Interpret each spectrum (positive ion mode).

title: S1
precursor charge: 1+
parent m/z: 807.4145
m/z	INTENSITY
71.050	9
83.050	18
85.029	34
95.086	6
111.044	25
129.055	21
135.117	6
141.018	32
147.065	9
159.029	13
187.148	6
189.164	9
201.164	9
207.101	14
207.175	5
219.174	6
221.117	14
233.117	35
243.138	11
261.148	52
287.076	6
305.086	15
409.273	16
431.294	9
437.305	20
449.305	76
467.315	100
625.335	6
Peaks explained: 467.315 C30H43O4+, 449.305 C30H41O3+, 261.148 C16H21O3+. Tentative composition C42H63O15+. It comes off at 6.0 min.

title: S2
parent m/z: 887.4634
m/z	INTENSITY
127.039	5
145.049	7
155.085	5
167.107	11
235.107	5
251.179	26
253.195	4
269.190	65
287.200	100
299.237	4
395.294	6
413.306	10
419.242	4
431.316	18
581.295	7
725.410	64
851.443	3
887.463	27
Tentative composition C44H71O18+. A better scan would help confirm this. It comes off at 4.8 min.

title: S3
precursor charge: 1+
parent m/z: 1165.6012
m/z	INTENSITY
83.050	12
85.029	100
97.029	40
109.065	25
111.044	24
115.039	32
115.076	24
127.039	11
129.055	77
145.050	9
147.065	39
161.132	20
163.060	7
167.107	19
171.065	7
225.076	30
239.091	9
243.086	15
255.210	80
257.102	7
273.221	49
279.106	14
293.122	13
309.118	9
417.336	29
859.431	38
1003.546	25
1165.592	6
C56H93O25+; most likely C56H92O25 as [M+H]+. No structure assigned. Likely class: Steroids and steroid derivatives. It comes off at 5.0 min.

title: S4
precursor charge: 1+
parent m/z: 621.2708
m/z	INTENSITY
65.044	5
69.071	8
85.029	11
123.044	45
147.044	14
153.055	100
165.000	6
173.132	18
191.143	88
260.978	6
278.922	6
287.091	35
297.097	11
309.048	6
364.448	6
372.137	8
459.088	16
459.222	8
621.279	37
Small ions: 173.132 C13H17+, 85.029 C4H5O2+, 69.071 C5H9+. It comes off at 4.7 min.

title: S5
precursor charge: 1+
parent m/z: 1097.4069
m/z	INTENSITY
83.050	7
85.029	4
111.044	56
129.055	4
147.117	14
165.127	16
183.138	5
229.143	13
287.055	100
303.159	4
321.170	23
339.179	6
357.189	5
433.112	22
Tentative composition C56H62N6NaO16+. Another ion of the same compound would help confirm this. It comes off at 5.3 min.

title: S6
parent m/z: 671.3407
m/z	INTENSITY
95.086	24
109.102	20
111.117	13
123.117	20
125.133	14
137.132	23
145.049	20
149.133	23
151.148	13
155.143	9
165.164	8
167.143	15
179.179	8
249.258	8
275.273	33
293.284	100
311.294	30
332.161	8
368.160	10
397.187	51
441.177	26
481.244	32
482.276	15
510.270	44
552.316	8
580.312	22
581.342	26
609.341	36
Formula candidates: C32H51N2O13+ 0.12. Small ions: 165.164 C12H21+, 151.148 C11H19+, 137.132 C10H17+, 125.133 C9H17+, 123.117 C9H15+, 111.117 C8H15+, 109.102 C8H13+, 95.086 C7H11+. It comes off at 5.1 min.

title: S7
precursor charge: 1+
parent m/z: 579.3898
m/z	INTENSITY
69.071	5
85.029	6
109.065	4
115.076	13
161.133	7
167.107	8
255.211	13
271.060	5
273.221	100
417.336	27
[M+H]+ of C33H54O8; probably Timosaponin a1, CC1CCC2(OC1)OC1CC3C4CCC5CC(OC6OC(CO)C(O)C(O)C6O)CCC5(C)C4CCC3(C)C1C2C or a near isomer. It comes off at 5.2 min.
Possible structures (probability): Timosaponin a1, CC1CCC2(OC1)OC1CC3C4CCC5CC(OC6OC(CO)C(O)C(O)C6O)CCC5(C)C4CCC3(C)C1C2C as [M+H]+ 0.50; Asparagoside B, CC(CCC1(O)OC2CC3C4CCC5CC(O)CCC5(C)C4CCC3(C)C2C1C)COC1OC(CO)C(O)C(O)C1O as [M+H-H2O]+ 0.05; CC1CCC2(OC1)OC1CC3C4CCC5CC(OC(O)C(O)=C(O)C(O)CCO)CCC5(C)C4CCC3(C)C1C2C as [M+H]+ 0.03; something else 0.42

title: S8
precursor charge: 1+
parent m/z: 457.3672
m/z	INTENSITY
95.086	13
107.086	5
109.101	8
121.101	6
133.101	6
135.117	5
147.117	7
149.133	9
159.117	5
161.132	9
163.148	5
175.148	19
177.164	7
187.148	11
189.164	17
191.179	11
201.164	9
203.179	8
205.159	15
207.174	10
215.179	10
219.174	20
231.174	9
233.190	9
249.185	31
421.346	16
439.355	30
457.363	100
Mass differences fit 2 H2O to 421.346. Small ions: 161.132 C12H17+, 147.117 C11H15+, 135.117 C10H15+, 133.101 C10H13+, 121.101 C9H13+, 109.101 C8H13+, 107.086 C8H11+, 95.086 C7H11+. It comes off at 5.9 min.

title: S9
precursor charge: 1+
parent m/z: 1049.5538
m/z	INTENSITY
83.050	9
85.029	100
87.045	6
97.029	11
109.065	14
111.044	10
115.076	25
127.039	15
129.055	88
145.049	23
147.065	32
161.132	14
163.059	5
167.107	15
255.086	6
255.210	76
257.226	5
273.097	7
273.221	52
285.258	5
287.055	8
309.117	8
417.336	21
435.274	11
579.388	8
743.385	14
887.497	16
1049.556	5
Fragments: 273.221 C19H29O+, 255.210 C19H27+, 147.065 C6H11O4+, 129.055 C6H9O3+, 115.076 C6H11O2+, 85.029 C4H5O2+. [M+H-H2O]+ of C51H86O23; a weak lead is CC(CCC1(O)OC2CC3C4CCC5CC(OC6OC(CO)C(OC7OC(CO)C(O)C(O)C7OC7OC(C)C(O)C(O)C7O)C(O)C6O)CCC5(C)C4CCC3(C)C2C1C)COC1OC(CO)C(O)C(O)C1O or something close to it. It comes off at 5.1 min.

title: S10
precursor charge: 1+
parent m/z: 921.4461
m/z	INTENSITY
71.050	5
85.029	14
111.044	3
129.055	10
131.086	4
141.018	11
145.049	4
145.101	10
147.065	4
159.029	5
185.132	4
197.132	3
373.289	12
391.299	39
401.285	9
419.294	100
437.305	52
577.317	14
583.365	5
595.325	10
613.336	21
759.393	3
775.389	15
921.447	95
C45H70NaO18+; most likely C45H70O18 as [M+Na]+. No structure assigned. Another ion of the same compound would help confirm this. It comes off at 6.0 min.

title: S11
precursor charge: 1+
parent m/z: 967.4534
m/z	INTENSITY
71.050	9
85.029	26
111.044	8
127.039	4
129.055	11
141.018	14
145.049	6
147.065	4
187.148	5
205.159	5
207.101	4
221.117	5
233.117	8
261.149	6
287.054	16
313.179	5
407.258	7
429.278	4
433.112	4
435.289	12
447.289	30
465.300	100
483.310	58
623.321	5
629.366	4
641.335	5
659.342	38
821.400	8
C48H71O20+; most likely C48H70O20 as [M+H]+. No structure assigned. It comes off at 4.9 min.

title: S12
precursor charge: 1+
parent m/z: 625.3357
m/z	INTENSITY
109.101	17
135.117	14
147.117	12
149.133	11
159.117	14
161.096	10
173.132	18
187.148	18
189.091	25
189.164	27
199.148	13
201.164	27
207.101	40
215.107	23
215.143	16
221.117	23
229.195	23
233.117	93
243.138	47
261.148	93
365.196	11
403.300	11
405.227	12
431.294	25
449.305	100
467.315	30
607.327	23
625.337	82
Tentative composition C36H49O9+. It comes off at 6.0 min.

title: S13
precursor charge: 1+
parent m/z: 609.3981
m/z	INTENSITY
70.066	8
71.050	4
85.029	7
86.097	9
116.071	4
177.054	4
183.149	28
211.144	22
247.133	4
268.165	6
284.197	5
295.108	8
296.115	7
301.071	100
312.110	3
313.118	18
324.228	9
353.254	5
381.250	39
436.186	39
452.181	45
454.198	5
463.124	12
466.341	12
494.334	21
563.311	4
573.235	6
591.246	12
Small ions: 86.097 C5H12N+, 85.029 C4H5O2+, 70.066 C4H8N+. It comes off at 4.9 min.

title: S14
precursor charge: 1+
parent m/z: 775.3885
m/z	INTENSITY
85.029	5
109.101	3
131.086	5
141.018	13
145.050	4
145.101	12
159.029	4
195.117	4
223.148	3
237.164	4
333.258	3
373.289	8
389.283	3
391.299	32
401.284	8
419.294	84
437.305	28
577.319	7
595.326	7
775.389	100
Fragments: 437.305 C29H41O3+, 419.294 C29H39O2+, 391.299 C28H39O+, 373.289 C28H37+, 145.101 C11H13+, 141.018 C6H5O4+. Tentative composition C41H59O14+. It comes off at 6.2 min.

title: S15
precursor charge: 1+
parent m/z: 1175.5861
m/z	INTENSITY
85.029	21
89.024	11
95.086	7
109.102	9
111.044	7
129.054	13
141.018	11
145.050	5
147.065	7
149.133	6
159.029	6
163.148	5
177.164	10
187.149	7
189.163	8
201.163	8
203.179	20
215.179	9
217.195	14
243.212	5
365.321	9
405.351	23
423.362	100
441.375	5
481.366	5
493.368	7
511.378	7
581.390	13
Main product ions: 423.362 C30H47O+, 405.351 C30H45+, 85.029 C4H5O2+. Tentative composition C57H91O25+. It comes off at 5.7 min.

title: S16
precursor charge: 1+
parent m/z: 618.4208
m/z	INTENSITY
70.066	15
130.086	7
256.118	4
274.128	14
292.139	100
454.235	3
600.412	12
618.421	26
Formula candidates: C32H60NO10+ 0.86. If right, neutral C32H59NO10, [M+H]+. Under C32H60NO10+: main product ions: 600.412 C32H58NO9+, 292.139 C12H22NO7+, 274.128 C12H20NO6+, 70.066 C4H8N+. Mass differences fit H2O to 600.412. It comes off at 5.2 min.

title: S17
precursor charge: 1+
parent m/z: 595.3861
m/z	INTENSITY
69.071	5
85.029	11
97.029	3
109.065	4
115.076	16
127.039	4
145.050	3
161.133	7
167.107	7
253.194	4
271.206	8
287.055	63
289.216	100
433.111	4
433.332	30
C33H55O9+; most likely C33H54O9 as [M+H]+. No structure assigned. It comes off at 5.4 min.

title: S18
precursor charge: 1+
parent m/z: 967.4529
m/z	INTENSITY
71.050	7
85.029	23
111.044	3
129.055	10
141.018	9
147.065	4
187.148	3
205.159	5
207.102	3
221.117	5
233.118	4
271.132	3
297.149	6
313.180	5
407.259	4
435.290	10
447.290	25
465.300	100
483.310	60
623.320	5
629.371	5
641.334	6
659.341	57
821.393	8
Assigned ions: 659.341 C36H51O11+, 483.310 C30H43O5+, 465.300 C30H41O4+. C48H71O20+; most likely C48H70O20 as [M+H]+. No structure assigned. It comes off at 5.4 min.

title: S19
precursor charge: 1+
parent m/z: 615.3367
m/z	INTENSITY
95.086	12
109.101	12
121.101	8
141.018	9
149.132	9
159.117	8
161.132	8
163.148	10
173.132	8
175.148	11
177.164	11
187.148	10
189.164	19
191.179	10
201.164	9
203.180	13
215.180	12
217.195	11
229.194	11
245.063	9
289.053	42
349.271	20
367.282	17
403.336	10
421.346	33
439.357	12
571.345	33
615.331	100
Formula candidates: C29H52NaO12+ 0.10. Small ions: 173.132 C13H17+, 163.148 C12H19+, 161.132 C12H17+, 159.117 C12H15+, 121.101 C9H13+, 109.101 C8H13+, 95.086 C7H11+. It comes off at 5.8 min.

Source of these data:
Sample origin: Acmispon argophyllus
MS platform: Orbitrap Fusion
Run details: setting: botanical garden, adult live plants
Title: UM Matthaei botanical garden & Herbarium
